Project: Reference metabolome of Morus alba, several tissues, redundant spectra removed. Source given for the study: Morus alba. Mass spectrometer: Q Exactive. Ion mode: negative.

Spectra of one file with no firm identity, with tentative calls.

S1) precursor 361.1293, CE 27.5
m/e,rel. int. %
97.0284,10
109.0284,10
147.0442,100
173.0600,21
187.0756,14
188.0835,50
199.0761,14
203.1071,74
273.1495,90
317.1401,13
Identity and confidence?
Ion C19H21O7-, likely [M-H]- of C19H22O7; structure open.

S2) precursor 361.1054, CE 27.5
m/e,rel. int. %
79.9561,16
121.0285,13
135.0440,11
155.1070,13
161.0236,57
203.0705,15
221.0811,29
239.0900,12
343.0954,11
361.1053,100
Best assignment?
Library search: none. No formula scored well. Mass differences fit H2O to 343.0954.

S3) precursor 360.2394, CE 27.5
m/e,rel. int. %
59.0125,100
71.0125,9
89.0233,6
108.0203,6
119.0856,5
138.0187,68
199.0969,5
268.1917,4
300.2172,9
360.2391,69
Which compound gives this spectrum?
Ion formula probably C18H34NO6-.
